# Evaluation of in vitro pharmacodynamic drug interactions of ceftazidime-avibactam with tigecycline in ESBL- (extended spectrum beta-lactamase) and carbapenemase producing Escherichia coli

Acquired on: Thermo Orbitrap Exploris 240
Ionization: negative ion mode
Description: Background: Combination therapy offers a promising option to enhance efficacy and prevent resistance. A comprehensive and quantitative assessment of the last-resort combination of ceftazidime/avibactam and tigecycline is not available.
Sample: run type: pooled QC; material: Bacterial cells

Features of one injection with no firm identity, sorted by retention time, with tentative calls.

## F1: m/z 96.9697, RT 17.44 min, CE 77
# Strong
78.9591 [CClO2-]
# Medium
96.9699 [CH2ClO3- precursor]
# Weak
92.1020
ID: Ion formula probably CH2ClO3-. This scan alone may not settle the call.
Chance of each structure for CH3ClO3 [M-H]-: chloromethanetriol, OC(O)(O)Cl, p=23%; something else, p=77%

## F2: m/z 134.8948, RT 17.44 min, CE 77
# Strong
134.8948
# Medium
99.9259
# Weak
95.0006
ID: Reads as inorganic or metal-containing ion. This scan alone may not settle the call.

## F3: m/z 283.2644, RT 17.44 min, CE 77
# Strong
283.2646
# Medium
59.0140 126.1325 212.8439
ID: Likely formula C18H36O2 ([M-H]-, ion C18H35O2-).

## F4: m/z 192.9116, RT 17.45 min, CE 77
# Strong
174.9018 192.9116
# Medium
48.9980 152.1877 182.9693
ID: Reads as inorganic or metal-containing ion. This scan alone may not settle the call.

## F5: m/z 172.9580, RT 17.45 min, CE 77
# Strong
154.9476 [C2H3O4S2-]
# Medium
76.9701 [CHO2S-]
# Weak
136.9371 [C2HO3S2-] 172.9577 [C2H5O5S2- precursor]
ID: Ion formula probably C2H5O5S2-. Another ion of the same compound would help confirm this.

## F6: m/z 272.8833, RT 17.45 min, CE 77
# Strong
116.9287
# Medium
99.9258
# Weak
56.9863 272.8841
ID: Reads as inorganic or metal-containing ion. This scan alone may not settle the call.

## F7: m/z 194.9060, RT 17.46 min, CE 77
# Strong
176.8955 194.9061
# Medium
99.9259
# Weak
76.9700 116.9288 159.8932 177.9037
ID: Reads as inorganic or metal-containing ion.

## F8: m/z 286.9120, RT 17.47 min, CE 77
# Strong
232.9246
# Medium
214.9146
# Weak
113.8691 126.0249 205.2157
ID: Reads as inorganic or metal-containing ion.

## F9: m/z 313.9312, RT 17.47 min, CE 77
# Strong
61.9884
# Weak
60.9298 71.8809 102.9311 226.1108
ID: Reads as inorganic or metal-containing ion. This scan alone may not settle the call.

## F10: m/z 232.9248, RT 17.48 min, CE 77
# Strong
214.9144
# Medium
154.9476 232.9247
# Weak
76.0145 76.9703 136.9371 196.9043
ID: Reads as inorganic or metal-containing ion.

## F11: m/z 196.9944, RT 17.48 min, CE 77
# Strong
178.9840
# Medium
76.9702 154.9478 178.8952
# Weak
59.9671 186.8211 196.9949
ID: Reads as inorganic or metal-containing ion.

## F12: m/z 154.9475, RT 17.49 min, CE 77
# Strong
154.9476 [C2H3O4S2- precursor]
# Medium
76.9704 [CHO2S-]
# Weak
136.1688 141.8262
ID: Composition C2H3O4S2-; not identified further. This scan alone may not settle the call. The spectrum may be mixed.

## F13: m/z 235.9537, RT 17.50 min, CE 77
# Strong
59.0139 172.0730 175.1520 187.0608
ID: Reads as inorganic or metal-containing ion. This scan alone may not settle the call.

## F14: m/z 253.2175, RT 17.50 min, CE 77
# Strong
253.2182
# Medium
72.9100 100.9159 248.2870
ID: Composition C16H29O2-; not identified further. The spectrum may be mixed.

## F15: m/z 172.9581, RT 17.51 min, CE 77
# Strong
154.9476 [C2H3O4S2-]
# Medium
76.9702 [CHO2S-]
# Weak
136.9369 172.9586 [C2H5O5S2- precursor]
ID: Ion formula probably C2H5O5S2-. Another ion of the same compound would help confirm this.

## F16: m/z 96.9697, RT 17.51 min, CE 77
# Strong
78.9592 [CClO2-]
# Medium
96.9698 [CH2ClO3- precursor]
# Weak
79.9572
ID: Ion formula probably CH2ClO3-. This scan alone may not settle the call.
Chance of each structure for CH3ClO3 [M-H]-: chloromethanetriol, OC(O)(O)Cl, p=30%; something else, p=70%
